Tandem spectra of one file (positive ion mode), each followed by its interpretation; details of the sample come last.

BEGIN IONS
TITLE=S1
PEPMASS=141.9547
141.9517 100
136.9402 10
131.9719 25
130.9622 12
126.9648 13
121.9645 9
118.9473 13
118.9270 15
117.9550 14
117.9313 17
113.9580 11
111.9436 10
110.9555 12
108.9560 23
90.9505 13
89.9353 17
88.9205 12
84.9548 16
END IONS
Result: Reads as inorganic or metal-containing ion. This scan alone may not settle the call. RT = 14.8 min

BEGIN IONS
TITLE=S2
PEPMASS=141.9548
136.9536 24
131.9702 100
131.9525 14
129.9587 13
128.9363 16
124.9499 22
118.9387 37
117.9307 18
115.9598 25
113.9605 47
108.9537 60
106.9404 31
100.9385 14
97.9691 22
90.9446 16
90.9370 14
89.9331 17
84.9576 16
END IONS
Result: Reads as inorganic or metal-containing ion. This scan alone may not settle the call. RT = 14.8 min

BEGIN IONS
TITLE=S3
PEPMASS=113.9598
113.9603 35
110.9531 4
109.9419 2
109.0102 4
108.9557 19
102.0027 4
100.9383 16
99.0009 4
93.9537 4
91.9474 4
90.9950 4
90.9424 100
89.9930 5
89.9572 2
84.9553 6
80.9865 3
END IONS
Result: Reads as inorganic or metal-containing ion. RT = 14.8 min

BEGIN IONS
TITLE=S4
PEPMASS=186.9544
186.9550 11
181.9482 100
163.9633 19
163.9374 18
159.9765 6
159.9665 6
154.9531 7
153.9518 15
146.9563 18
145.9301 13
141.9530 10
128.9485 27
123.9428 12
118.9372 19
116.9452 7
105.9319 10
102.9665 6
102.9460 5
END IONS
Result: Reads as inorganic or metal-containing ion. This scan alone may not settle the call. RT = 14.8 min

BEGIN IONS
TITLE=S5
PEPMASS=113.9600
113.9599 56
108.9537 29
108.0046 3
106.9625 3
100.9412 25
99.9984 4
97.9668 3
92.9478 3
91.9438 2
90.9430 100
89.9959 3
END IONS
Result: Reads as inorganic or metal-containing ion. RT = 14.8 min

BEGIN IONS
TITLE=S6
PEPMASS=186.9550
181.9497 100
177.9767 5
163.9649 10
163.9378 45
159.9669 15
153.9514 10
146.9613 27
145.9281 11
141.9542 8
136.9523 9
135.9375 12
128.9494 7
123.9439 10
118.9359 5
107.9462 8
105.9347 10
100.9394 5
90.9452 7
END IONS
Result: Reads as inorganic or metal-containing ion. RT = 14.8 min

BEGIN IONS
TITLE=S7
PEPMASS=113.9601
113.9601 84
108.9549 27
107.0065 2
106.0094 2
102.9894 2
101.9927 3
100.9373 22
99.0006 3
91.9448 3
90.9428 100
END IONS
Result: Reads as inorganic or metal-containing ion. RT = 14.8 min

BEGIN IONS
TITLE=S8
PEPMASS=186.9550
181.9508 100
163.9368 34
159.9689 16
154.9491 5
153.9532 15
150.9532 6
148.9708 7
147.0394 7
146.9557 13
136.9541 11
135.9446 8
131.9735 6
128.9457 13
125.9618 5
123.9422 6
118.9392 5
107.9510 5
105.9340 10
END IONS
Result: Reads as inorganic or metal-containing ion. RT = 14.8 min

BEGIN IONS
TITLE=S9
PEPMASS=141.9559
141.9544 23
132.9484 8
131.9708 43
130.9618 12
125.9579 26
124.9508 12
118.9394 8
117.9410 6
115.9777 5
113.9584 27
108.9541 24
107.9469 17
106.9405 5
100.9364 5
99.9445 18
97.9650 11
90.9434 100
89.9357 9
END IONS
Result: Reads as inorganic or metal-containing ion. RT = 14.9 min

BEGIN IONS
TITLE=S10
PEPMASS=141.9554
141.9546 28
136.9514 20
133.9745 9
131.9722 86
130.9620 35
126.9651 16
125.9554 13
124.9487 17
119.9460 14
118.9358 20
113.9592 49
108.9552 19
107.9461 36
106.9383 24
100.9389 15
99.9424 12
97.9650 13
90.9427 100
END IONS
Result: Reads as inorganic or metal-containing ion. RT = 14.9 min

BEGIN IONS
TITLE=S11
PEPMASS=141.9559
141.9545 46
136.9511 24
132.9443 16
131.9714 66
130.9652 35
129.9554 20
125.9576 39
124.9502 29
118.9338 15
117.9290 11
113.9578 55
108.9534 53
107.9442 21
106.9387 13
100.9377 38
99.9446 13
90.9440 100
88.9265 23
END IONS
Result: Reads as inorganic or metal-containing ion. RT = 14.9 min

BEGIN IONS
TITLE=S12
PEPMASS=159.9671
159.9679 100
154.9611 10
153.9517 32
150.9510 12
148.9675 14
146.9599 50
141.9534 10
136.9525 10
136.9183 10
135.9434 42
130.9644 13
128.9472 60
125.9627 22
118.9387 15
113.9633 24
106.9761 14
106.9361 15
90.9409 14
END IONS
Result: Reads as inorganic or metal-containing ion. RT = 14.9 min

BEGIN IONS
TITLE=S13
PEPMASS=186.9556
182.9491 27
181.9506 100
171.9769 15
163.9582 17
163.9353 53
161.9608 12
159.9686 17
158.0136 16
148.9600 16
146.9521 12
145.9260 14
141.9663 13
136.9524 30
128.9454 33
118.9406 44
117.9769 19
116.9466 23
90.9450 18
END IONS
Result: Reads as inorganic or metal-containing ion. This scan alone may not settle the call. RT = 14.9 min

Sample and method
Organism: Citrus sinensis
Acquired on: maXis 4G
Study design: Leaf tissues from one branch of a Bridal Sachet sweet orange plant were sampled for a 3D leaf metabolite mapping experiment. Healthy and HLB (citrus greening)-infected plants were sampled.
Sample metadata: material: leaf; extract: ethanol (100%)
Project: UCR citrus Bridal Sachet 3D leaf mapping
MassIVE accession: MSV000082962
